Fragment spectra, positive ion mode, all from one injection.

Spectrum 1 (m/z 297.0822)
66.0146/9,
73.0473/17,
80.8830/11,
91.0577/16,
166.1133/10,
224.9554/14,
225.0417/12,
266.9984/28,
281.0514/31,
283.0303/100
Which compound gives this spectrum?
Probably not a sample metabolite as such: iron adduct ion, FeC10H25O4S+. Eluted at 439 s.

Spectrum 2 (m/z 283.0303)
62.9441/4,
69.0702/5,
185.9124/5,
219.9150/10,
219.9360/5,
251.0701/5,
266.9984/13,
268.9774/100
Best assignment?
Reads as inorganic or metal-containing ion. A better scan would help confirm this. Eluted at 421 s.

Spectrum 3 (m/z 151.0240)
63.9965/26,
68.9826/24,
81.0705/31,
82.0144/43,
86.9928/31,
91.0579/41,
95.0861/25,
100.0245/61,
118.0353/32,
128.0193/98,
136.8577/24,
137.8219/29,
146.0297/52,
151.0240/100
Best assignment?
No formula scored well. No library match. Eluted at 440 s.

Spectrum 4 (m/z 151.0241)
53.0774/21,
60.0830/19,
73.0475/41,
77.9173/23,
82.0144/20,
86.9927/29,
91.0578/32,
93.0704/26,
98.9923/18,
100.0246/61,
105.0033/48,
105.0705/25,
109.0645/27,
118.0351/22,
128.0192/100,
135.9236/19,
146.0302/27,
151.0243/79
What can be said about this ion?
No formula scored well. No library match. Eluted at 418 s.

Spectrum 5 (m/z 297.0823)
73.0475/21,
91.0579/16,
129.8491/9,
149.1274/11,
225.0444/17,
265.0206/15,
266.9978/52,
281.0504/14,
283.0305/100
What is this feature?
Probably not a sample metabolite as such: iron adduct ion, FeC10H25O4S+. Eluted at 418 s.

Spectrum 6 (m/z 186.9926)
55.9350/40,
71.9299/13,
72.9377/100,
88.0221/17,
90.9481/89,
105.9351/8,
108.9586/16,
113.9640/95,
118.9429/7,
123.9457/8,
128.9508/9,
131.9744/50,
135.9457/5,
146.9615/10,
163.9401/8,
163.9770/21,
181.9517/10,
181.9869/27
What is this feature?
Reads as inorganic or metal-containing ion. Eluted at 419 s.

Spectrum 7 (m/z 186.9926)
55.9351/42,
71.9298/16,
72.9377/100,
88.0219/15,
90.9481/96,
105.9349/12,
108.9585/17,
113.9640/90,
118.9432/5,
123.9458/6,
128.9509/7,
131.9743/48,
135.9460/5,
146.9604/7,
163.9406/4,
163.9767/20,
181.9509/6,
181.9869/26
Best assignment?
Reads as inorganic or metal-containing ion. Eluted at 424 s.

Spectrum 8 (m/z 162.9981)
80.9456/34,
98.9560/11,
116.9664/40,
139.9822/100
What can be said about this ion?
Reads as inorganic or metal-containing ion. Eluted at 416 s.

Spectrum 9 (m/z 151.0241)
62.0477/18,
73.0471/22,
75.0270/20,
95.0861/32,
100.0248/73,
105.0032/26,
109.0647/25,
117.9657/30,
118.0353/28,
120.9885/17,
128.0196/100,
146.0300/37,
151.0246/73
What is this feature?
No formula scored well. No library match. Eluted at 429 s.

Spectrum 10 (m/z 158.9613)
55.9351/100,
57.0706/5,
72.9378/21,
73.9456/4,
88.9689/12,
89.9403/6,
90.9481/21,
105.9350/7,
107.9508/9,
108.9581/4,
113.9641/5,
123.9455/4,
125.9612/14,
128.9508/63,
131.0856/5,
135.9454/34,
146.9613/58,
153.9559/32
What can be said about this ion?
Reads as inorganic or metal-containing ion. Eluted at 419 s.

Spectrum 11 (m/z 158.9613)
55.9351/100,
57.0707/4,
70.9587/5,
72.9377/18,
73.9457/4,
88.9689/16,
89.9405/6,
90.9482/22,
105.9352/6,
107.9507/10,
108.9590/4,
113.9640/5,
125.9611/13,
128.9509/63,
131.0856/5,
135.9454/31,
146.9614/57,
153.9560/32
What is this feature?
Reads as inorganic or metal-containing ion. Eluted at 436 s.

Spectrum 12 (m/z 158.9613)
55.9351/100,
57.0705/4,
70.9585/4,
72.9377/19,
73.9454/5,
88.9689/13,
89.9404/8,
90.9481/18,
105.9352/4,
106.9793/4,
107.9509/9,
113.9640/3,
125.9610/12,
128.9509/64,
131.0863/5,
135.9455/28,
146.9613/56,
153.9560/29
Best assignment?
Reads as inorganic or metal-containing ion. Eluted at 425 s.

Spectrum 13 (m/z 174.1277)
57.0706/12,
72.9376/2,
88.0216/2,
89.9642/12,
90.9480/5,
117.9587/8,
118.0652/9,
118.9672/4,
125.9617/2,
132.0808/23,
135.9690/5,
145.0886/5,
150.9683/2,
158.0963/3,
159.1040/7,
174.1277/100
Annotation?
Likely 2,2,4-Trimethyl-1,2-dihydroquinoline, CC1=CC(C)(C)Nc2ccccc21 (C12H15N, [M+H]+). Eluted at 419 s.
Chance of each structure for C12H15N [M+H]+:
- 2,2,4-Trimethyl-1,2-dihydroquinoline, CC1=CC(C)(C)Nc2ccccc21 0.73
- 3-tert-butyl-1H-indole, CC(C)(C)c1c[nH]c2ccccc12 0.06
- 2-tert-butyl-3H-indole, CC(C)(C)C1=Nc2ccccc2C1 0.04
- not listed 0.17
Peak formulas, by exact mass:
- 57.0706: C4H9+ (C8H7N lost)
- 118.0652: C8H8N+ (C4H8 lost)
- 132.0808: C9H10N+ (C3H6 lost)
- 145.0886: C10H11N+•
- 158.0963: C11H12N+ (CH4 lost)
- 159.1040: C11H13N+•
- 174.1277: C12H16N+ precursor

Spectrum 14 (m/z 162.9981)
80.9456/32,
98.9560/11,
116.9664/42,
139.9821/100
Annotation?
Reads as inorganic or metal-containing ion. Eluted at 432 s.

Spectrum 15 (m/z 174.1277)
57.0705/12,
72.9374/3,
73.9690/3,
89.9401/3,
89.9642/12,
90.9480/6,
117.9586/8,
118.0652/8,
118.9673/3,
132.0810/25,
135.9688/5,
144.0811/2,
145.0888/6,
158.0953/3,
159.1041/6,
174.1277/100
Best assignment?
Likely 2,2,4-Trimethyl-1,2-dihydroquinoline, CC1=CC(C)(C)Nc2ccccc21 (C12H15N, [M+H]+). Eluted at 435 s.
Chance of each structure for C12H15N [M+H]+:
- 2,2,4-Trimethyl-1,2-dihydroquinoline, CC1=CC(C)(C)Nc2ccccc21 0.74
- 3-tert-butyl-1H-indole, CC(C)(C)c1c[nH]c2ccccc12 0.06
- 2-tert-butyl-3H-indole, CC(C)(C)C1=Nc2ccccc2C1 0.04
- not listed 0.16
Peak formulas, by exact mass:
- 57.0705: C4H9+ (C8H7N lost)
- 118.0652: C8H8N+ (C4H8 lost)
- 132.0810: C9H10N+ (C3H6 lost)
- 144.0811: C10H10N+ (C2H6 lost)
- 145.0888: C10H11N+•
- 159.1041: C11H13N+•
- 174.1277: C12H16N+ precursor

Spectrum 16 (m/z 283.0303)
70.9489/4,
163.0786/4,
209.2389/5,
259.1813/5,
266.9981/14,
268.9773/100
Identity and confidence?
Reads as inorganic or metal-containing ion. A better scan would help confirm this. Eluted at 416 s.

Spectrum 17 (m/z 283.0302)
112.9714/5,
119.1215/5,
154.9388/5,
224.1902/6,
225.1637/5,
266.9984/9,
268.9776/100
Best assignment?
Reads as inorganic or metal-containing ion. A better scan would help confirm this. Eluted at 427 s.

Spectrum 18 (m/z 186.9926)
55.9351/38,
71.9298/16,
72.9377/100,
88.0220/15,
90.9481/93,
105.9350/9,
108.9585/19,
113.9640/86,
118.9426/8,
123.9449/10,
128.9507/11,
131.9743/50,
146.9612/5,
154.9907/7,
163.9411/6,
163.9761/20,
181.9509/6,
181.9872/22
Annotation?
Reads as inorganic or metal-containing ion. Eluted at 429 s.

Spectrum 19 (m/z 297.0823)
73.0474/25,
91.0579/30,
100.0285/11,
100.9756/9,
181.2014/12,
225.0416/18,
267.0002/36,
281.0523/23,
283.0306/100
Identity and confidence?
Probably not a sample metabolite as such: iron adduct ion, FeC10H25O4S+. Eluted at 428 s.

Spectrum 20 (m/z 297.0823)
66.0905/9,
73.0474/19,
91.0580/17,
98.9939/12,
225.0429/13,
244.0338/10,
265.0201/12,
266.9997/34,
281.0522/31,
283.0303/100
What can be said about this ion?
Probably not a sample metabolite as such: iron adduct ion, FeC10H25O4S+. Eluted at 423 s.

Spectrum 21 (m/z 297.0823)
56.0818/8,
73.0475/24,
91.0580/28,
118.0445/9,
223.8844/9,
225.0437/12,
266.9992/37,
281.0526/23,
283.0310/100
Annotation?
Probably not a sample metabolite as such: iron adduct ion, FeC10H25O4S+. Eluted at 434 s.

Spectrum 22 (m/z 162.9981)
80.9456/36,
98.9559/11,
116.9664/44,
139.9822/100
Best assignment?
Reads as inorganic or metal-containing ion. Eluted at 421 s.

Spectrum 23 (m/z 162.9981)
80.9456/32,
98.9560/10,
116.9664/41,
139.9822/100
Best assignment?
Reads as inorganic or metal-containing ion. Eluted at 426 s.

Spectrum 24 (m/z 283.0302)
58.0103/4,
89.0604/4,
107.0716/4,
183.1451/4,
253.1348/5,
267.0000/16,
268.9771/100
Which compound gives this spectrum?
Reads as inorganic or metal-containing ion. A better scan would help confirm this. Eluted at 432 s.

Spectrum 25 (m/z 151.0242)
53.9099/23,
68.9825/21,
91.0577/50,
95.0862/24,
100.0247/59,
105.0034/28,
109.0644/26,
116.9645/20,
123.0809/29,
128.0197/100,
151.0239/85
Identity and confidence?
No formula scored well. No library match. Eluted at 424 s.

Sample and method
MS platform: Q Exactive HF
Dose: 10 ug/mL
Run type: standard
Material: galinamide
Project: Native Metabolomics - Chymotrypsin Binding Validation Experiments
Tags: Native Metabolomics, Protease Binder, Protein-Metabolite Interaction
